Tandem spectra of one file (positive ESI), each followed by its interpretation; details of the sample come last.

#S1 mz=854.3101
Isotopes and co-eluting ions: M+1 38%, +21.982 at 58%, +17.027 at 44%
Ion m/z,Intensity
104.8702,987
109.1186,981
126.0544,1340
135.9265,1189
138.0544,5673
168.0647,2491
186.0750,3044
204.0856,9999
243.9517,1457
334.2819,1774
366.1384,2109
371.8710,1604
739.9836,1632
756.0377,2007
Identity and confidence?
Ion C32H56NO25+, likely [M+H]+ of C32H55NO25; structure open. Likely class: Organooxygen compounds. It comes off at 13.3 min. Collision energy 35.
Assigned peaks: 126.0544 C6H8NO2+; 138.0544 C7H8NO2+; 168.0647 C8H10NO3+; 186.0750 C8H12NO4+; 204.0856 C8H14NO5+
Possible structures for C32H55NO25 [M+H]+ (probability): CC(=O)NC1C(OC2C(O)C(CO)OC(OC3C(CO)OC(O)C(O)C3O)C2O)OC(CO)C(OC2OC(C)C(O)C(O)C2O)C1OC1OC(CO)C(O)C(O)C1O: 0.05; Glycan LNFP III, CC(=O)NC1C(OC2C(O)C(CO)OC(OC3C(CO)OC(O)C(O)C3O)C2O)OC(CO)C(OC2OC(CO)C(O)C(O)C2O)C1OC1OC(C)C(O)C(O)C1O: 0.05; CC(=O)NC1C(OC2C(CO)OC(OC3C(CO)OC(O)C(O)C3O)C(O)C2O)OC(CO)C(OC2OC(CO)C(O)C(O)C2O)C1OC1OC(C)C(O)C(O)C1O: 0.04; Lacto-N-fucopentaose-2, CC(=O)NC1C(OC2C(O)C(CO)OC(OC(C(O)CO)C(O)C(O)C=O)C2O)OC(CO)C(OC2OC(C)C(O)C(O)C2O)C1OC1OC(CO)C(O)C(O)C1O: 0.04; none of these: 0.82

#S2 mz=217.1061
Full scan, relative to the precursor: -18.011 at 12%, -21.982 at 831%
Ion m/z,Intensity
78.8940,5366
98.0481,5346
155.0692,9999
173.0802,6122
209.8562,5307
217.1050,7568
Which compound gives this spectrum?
Ion C10H17O5+, likely [M+H]+ of C10H16O5; structure open. This scan alone may not settle the call. It comes off at 14.4 min. Collision energy 35.
Assigned peaks: 155.0692 C8H11O3+; 173.0802 C8H13O4+; 217.1050 C10H17O5+ precursor
Possible structures (probability): Lactone G (AA-DEG), O=C1CCCCC(=O)OCCOCCO1 as [M+H]+: 0.30; bis(2-hydroxyethyl) hexanedioate, O=C(CCCCC(=O)OCCO)OCCO as [M+H-H2O]+: 0.12; none of these: 0.58

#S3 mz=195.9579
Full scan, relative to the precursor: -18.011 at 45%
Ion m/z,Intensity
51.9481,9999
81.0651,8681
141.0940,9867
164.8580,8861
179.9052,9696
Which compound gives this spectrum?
Likely inorganic or metal-containing ion. It comes off at 14.4 min. Collision energy 35.

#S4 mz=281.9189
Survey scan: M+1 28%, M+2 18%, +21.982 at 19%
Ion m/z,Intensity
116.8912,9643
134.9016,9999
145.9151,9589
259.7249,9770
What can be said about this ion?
Likely inorganic or metal-containing ion. It comes off at 13.0 min. Collision energy 35.

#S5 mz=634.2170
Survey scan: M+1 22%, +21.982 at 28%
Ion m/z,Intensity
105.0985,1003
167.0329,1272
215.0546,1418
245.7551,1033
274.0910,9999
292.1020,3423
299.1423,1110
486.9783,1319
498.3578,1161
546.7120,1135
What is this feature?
Tentatively Glycan 3'-Sialyllactose, CC(=O)NC1C(O)CC(OC2C(O)C(CO)OC(OC3C(CO)OC(O)C(O)C3O)C2O)(C(=O)O)OC1C(O)C(O)CO or a related isomer (C23H39NO19, [M+H]+). Likely class: Organooxygen compounds. It comes off at 12.6 min. Collision energy 35.
Assigned peaks: 167.0329 C8H7O4+; 215.0546 C9H11O6+; 274.0910 C11H16NO7+; 292.1020 C11H18NO8+; 299.1423 C22H19O+
Possible structures for C23H39NO19 [M+H]+ (probability): Glycan 3'-Sialyllactose, CC(=O)NC1C(O)CC(OC2C(O)C(CO)OC(OC3C(CO)OC(O)C(O)C3O)C2O)(C(=O)O)OC1C(O)C(O)CO: 0.53; 3'-Sialyllactose, CC(=O)NC1C(O)CC(OC2C(O)C(CO)OC(OC(C(O)CO)C(O)C(O)C=O)C2O)(C(=O)O)OC1C(O)C(O)CO: 0.15; Glycan 6'-Sialyllactose, CC(=O)NC1C(O)CC(OCC2OC(OC3C(CO)OC(O)C(O)C3O)C(O)C(O)C2O)(C(=O)O)OC1C(O)C(O)CO: 0.10; CC(=O)NC1C(O)CC(OCC2OC(O)C(O)C(O)C2OC2OC(CO)C(O)C(O)C2O)(C(=O)O)OC1C(O)C(O)CO: 0.03; none of these: 0.19

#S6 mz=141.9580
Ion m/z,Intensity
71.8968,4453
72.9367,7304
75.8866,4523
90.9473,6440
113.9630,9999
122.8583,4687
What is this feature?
Likely inorganic or metal-containing ion. It comes off at 13.7 min. Collision energy 35.

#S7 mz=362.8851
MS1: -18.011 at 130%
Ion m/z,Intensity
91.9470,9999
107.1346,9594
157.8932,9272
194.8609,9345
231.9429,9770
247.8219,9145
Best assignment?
Likely inorganic or metal-containing ion. It comes off at 14.2 min. Collision energy 35.

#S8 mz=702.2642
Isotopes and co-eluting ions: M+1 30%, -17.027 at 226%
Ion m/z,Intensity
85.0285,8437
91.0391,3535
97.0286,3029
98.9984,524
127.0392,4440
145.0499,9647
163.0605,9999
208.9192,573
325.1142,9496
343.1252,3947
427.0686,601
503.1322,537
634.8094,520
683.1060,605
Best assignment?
Composition C24H48NO22+; not identified further. Another ion of the same compound would help confirm this. It comes off at 11.2 min. Collision energy 35.
Assigned peaks: 85.0285 C4H5O2+; 91.0391 C3H7O3+; 97.0286 C5H5O2+; 127.0392 C6H7O3+; 325.1142 C15H19NO7+•; 343.1252 C15H21NO8+•

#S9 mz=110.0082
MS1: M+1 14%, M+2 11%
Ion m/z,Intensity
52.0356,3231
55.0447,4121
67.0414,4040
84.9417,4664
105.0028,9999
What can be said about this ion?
Likely magnesium adduct ion: MgC3H4NO2+. This scan alone may not settle the call. It comes off at 14.4 min. Collision energy 35.

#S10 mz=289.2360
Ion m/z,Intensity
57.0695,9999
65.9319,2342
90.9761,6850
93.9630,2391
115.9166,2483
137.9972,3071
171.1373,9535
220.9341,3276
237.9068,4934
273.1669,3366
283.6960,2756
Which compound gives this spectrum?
Composition C16H33O4+; not identified further. This scan alone may not settle the call. Much of the strong signal is not assigned to this ion. The spectrum may be mixed. It comes off at 13.4 min. Collision energy 35.

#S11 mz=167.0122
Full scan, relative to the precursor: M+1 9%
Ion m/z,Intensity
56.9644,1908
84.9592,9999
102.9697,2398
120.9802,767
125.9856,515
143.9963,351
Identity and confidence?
Likely inorganic or metal-containing ion. It comes off at 11.2 min. Collision energy 35.

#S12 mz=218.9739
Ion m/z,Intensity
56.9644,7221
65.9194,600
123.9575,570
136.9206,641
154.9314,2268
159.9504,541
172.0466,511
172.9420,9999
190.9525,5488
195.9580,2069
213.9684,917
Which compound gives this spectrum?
Likely inorganic or metal-containing ion. It comes off at 12.8 min. Collision energy 35.

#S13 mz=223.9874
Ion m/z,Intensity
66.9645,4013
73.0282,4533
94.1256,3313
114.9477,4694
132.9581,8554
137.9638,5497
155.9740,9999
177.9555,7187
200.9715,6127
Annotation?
Likely inorganic or metal-containing ion. It comes off at 15.0 min. Collision energy 35.

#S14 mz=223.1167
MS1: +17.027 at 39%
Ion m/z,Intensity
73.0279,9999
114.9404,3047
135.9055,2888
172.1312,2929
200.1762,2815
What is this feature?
Ion formula probably C9H19O6+. Much of the strong signal is not assigned to this ion. It comes off at 14.7 min. Collision energy 35.

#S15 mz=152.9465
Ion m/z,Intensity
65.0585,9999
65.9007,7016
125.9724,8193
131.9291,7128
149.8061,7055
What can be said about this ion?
Likely inorganic or metal-containing ion. It comes off at 11.0 min. Collision energy 35.

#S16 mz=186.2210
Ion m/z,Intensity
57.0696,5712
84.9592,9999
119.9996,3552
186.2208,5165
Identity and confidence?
Composition C12H28N+; not identified further. Much of the strong signal is not assigned to this ion. It comes off at 13.6 min. Collision energy 35.

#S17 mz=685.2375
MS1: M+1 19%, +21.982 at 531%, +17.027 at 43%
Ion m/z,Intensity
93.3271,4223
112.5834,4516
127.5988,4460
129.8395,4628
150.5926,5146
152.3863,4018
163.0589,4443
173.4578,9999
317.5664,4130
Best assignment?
Composition C24H45O22+; not identified further. This scan alone may not settle the call. Much of the strong signal is not assigned to this ion. It comes off at 11.2 min. Collision energy 35.

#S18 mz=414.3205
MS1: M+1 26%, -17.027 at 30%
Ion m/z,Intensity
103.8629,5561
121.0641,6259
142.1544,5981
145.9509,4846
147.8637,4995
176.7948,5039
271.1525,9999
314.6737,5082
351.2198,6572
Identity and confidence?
Composition C23H44NO5+; not identified further. This scan alone may not settle the call. Much of the strong signal is not assigned to this ion. It comes off at 13.3 min. Collision energy 35.

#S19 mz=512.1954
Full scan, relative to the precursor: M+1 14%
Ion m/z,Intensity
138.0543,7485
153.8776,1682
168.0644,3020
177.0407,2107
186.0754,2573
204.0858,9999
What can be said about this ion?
Tentatively globo-H, CC(=O)NC1C(O)OC(CO)C(O)C1OC1OC(CO)C(O)C(O)C1OC1OC(C)C(O)C(O)C1O or a related isomer (C20H35NO15, [M+H-H2O]+). Likely class: Organooxygen compounds. It comes off at 13.3 min. Collision energy 35.
Assigned peaks: 138.0543 C7H8NO2+; 168.0644 C8H10NO3+; 177.0407 C9H7NO3+•; 186.0754 C8H12NO4+; 204.0858 C8H14NO5+
Possible structures for C20H35NO15 [M+H-H2O]+ (probability): globo-H, CC(=O)NC1C(O)OC(CO)C(O)C1OC1OC(CO)C(O)C(O)C1OC1OC(C)C(O)C(O)C1O: 0.31; Glycan Le-X Trisaccharide, CC(=O)NC1C(O)OC(CO)C(OC2OC(CO)C(O)C(O)C2O)C1OC1OC(C)C(O)C(O)C1O: 0.08; Glycan Le-A Trisaccharide, CC(=O)NC1C(O)OC(CO)C(OC2OC(C)C(O)C(O)C2O)C1OC1OC(CO)C(O)C(O)C1O: 0.06; none of these: 0.55

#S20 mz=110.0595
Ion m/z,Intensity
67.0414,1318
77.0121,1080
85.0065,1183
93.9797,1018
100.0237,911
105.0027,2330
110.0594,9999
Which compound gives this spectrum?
Ion formula probably C6H8NO+. The spectrum may be mixed. It comes off at 14.8 min. Collision energy 35.

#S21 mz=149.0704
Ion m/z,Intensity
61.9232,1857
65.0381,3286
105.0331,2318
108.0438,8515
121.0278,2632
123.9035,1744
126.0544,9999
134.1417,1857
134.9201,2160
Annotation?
Ion formula probably C8H9N2O+. Much of the strong signal is not assigned to this ion. The spectrum may be mixed. It comes off at 13.5 min. Collision energy 35.

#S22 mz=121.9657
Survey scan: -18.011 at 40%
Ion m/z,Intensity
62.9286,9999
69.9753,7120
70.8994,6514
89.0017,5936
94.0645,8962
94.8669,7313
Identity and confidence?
Likely inorganic or metal-containing ion. It comes off at 12.8 min. Collision energy 35.

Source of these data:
Sample origin: Homo sapiens
Instrument: Obitrap ID-X Tribrid
Study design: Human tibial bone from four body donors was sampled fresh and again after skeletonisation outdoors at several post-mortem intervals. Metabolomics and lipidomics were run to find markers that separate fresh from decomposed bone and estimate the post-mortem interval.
Sample: decomposition stage: Fresh; material: tibial bone; clinical group: deceased body donor; method: HILIC, positive ESI, metabolomics; time: 2-10 days (fresh, pre-placement)
Title: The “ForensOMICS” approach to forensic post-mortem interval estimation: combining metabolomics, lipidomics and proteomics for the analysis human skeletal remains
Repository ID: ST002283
